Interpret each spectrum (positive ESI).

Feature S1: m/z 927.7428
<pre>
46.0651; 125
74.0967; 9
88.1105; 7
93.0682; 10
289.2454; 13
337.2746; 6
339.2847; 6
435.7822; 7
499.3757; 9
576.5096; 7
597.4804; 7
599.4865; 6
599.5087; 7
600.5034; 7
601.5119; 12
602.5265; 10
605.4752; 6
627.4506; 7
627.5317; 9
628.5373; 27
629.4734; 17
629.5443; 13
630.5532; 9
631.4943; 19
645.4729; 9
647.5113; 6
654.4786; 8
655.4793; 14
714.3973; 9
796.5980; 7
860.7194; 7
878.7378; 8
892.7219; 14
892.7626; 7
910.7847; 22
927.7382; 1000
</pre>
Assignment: Ion formula probably C61H99O6+.

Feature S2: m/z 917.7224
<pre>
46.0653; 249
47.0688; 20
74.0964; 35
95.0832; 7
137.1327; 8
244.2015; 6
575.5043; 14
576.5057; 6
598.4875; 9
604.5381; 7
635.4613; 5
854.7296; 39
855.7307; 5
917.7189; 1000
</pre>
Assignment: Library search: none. No formula scored well. Small ions: 74.0964 C4H12N+, 46.0653 C2H8N+.

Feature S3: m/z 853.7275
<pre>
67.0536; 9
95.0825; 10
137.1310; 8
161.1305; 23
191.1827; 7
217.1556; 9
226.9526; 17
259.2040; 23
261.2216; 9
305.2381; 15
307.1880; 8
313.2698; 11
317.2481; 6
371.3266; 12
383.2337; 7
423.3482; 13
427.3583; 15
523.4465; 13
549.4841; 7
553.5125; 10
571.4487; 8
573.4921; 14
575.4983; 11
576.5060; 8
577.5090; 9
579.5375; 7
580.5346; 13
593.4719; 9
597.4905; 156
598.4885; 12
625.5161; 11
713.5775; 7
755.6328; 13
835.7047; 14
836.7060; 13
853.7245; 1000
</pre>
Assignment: Ion formula probably C55H97O6+.

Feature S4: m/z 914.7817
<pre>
46.0654; 37
243.2107; 23
261.2210; 133 C18H29O+
577.5116; 31
597.4857; 171 C39H65O4+
599.5009; 128 C39H67O4+
601.5148; 81 C39H69O4+
861.7270; 21
879.7419; 1000 C57H99O6+
880.7419; 236
914.7760; 32 C57H104NO7+ precursor
</pre>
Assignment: Ion formula probably C57H104NO7+.

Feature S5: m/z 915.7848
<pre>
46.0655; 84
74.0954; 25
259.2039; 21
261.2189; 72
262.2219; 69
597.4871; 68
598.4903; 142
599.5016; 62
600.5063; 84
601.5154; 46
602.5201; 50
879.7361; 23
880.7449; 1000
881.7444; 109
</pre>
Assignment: Ion formula probably C57H104NO7+.

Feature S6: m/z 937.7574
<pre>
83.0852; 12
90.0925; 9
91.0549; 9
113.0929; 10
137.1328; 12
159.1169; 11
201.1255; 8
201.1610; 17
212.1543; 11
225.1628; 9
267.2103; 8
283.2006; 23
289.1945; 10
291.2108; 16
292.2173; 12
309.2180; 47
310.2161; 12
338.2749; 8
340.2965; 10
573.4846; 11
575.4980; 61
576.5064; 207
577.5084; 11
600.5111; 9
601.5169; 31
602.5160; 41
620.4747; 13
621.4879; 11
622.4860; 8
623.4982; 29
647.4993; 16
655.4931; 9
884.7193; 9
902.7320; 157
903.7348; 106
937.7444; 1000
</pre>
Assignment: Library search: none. No formula scored well. Small ions: 159.1169 C12H15+, 137.1328 C10H17+, 83.0852 C6H11+.

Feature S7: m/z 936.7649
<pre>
41.0390; 35
46.0650; 25
93.0693; 27
109.1001; 27
117.0701; 22
133.1002; 24
147.1159; 28
163.1450; 29
183.1130; 27
189.1244; 27
197.1352; 23
199.1482; 28
263.2349; 64 C16H32NaO+
267.2079; 57
281.2245; 23
283.2047; 41 C20H27O+
297.2774; 23
309.2187; 258 C20H30NaO+
313.2714; 35
337.2707; 37
339.2856; 26
371.2521; 22
575.5023; 1000
576.5011; 71
599.5005; 77
600.5079; 35
601.5210; 123
619.4734; 36
621.4907; 43
622.4750; 29
645.4904; 80
647.4928; 31
884.7194; 25
901.7227; 511
902.7307; 100
918.6813; 22
</pre>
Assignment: Ion formula probably C57H103NNaO7+. Another ion of the same compound would help confirm this. Confidence 0.89.

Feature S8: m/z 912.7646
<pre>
46.0654; 125
107.0840; 22
121.1010; 25
135.1152; 57
149.0957; 34
164.1131; 30
241.1908; 50
267.2106; 95 C20H27+
283.0168; 68
285.2209; 124 C20H29O+
287.2311; 28
294.2261; 34
311.2361; 57 C22H31O+
313.2676; 26
331.3058; 37
337.2706; 39
549.4815; 42
575.5004; 1000 C37H67O4+
575.8821; 22
576.5048; 92
595.4688; 100 C39H63O4+
597.4866; 99 C39H65O4+
601.5163; 28
603.5306; 79 C39H71O4+
604.5315; 22
621.4796; 133
623.4986; 45
630.5626; 22
644.5199; 23
649.5195; 24
668.5231; 21
877.6509; 21
877.7263; 652 C57H97O6+
878.7340; 93
894.8682; 73
908.3652; 21
</pre>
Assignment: Ion formula probably C57H102NO7+.

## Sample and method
Sample origin: Homo sapiens
Instrument: 6545 Q-TOF LC/MS
Study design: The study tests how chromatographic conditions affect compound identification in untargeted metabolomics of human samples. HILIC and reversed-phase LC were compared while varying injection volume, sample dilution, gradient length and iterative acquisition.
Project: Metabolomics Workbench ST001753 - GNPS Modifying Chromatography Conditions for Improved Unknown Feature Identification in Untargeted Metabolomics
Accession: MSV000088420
